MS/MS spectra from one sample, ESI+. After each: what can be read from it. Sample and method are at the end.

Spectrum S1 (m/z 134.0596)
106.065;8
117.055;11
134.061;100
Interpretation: Likely formula C8H7NO ([M+H]+, ion C8H8NO+). RT 1.4 min.

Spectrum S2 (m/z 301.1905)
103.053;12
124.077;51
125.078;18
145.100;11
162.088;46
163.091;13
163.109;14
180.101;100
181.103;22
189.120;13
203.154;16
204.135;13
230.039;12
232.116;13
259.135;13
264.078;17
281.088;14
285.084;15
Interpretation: Tentative composition C18H25N2O2+. Some main peaks are unassigned, so the spectrum may be mixed. RT 2.6 min.

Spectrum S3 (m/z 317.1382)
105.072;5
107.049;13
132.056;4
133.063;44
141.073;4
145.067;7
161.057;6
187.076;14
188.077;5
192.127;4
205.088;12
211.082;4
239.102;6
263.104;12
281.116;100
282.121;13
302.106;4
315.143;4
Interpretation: Tentative composition C18H21O5+. A better scan would help confirm this. (p = 0.81). RT 2.7 min.
Annotated peaks: 107.049 C7H7O+; 281.116 C18H17O3+ (loss of 2 H2O)

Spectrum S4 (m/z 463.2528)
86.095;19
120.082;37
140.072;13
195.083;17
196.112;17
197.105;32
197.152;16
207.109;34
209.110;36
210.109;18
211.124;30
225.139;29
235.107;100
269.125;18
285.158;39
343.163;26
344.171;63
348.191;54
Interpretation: Tentative composition C23H35N4O6+. A better scan would help confirm this. (p = 0.72). RT 2.7 min.
Annotated peaks: 196.112 C14H14N+; 197.105 C10H15NO3+•; 225.139 C15H17N2+; 235.107 C12H15N2O3+; 343.163 C19H23N2O4+; 348.191 C18H26N3O4+

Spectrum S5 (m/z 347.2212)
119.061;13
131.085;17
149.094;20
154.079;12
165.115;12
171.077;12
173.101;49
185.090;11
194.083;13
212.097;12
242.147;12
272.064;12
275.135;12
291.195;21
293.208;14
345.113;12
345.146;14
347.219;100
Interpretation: Tentative composition C21H31O4+. Some main peaks are unassigned, so the spectrum may be mixed. RT 2.8 min.

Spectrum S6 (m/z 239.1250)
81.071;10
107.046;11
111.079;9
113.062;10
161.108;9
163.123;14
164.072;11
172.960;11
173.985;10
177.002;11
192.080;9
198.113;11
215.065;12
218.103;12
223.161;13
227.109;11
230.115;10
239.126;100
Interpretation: Composition C11H20NaO4+; not identified further. Another ion of the same compound would help confirm this. RT 3.3 min.

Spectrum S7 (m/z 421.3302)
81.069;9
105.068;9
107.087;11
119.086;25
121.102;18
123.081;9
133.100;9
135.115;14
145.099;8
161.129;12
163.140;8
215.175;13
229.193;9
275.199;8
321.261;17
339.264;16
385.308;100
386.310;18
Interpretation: Tentative composition C26H45O4+. A better scan would help confirm this. (p = 0.78). RT 5.6 min.
Annotated peaks: 81.069 C6H9+; 119.086 C9H11+; 121.102 C9H13+; 123.081 C8H11O+; 133.100 C10H13+; 275.199 C18H27O2+; 385.308 C26H41O2+ (loss of 2 H2O)
Possible structures for C26H44O4 [M+H]+ (probability): CCOC(=O)CCC(C)C1CCC2C3CCC4CC(O)CCC4(C)C3CC(O)C12C: 0.05; Obeticholic acid, CCC1C(O)C2C3CCC(C(C)CCC(=O)O)C3(C)CCC2C2(C)CCC(O)CC12: 0.03; COC(=O)CCC(C)C1CCC2C3C(CCC12C)C1(C)CCC(O)CC1CC3(C)O: 0.03; CCOC(=O)CCC(C)C1CCC2C3C(O)CC4CC(O)CCC4(C)C3CCC12C: 0.03; something else: 0.86

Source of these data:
Organism: Homo sapiens
Instrument: maXis
Method: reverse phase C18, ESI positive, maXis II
Extract: methanol-water (1:1)
Material: feces
Clinical group: healthy
Dataset: twin study
Keywords: fecal, NAFLD, twins
MassIVE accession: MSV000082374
